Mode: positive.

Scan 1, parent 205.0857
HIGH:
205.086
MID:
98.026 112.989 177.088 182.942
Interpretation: The ion is C12H13O3+. This scan alone may not settle the call. Retention 23.5 min.

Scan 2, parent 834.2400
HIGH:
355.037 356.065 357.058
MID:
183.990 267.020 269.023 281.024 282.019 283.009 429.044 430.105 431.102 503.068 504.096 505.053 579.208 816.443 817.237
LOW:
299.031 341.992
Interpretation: Likely siloxane background ion. This scan alone may not settle the call. Retention 23.5 min.

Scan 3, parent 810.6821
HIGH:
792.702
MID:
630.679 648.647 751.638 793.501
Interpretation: Tentative composition C48H92NO8+. This scan alone may not settle the call. Some main peaks are unassigned, so the spectrum may be mixed. Retention 23.5 min.

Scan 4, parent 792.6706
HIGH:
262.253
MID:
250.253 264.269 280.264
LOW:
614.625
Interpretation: A weak lead: HexCer 42:2;O2, C48H91NO8, [M+H-H2O]+. Retention 23.5 min.
Annotated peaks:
- 250.253 C17H32N+
- 262.253 C18H32N+
- 264.269 C18H34N+
- 280.264 C18H34NO+
- 614.625 C42H80NO+

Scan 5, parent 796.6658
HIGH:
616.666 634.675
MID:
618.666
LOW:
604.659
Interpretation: The ion is C47H90NO8+. This scan alone may not settle the call. Some main peaks are unassigned, so the spectrum may be mixed. Retention 23.7 min.

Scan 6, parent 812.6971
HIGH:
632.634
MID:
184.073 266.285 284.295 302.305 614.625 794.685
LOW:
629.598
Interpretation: A weak lead: HexCer 42:1;O2, C48H93NO8, [M+H]+. Retention 23.7 min.
Annotated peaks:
- 184.073 C9H12O4+•
- 266.285 C18H36N+
- 284.295 C18H38NO+
- 302.305 C18H40NO2+
- 614.625 C42H80NO+
- 632.634 C42H82NO2+
- 794.685 C48H92NO7+ (H2O lost)

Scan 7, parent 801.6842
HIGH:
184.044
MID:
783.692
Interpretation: Probably SM 41:1;O2, C46H93N2O6P, as [M+H]+. Retention 23.8 min.

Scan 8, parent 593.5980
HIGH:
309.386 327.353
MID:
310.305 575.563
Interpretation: Tentative composition C38H77N2O2+. This scan alone may not settle the call. Some main peaks are unassigned, so the spectrum may be mixed. Retention 23.8 min.

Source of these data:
Acquired on: LTQ Velos ETD
Run type: pooled QC
Method: lipidomics LC-MS/MS positive mode
Data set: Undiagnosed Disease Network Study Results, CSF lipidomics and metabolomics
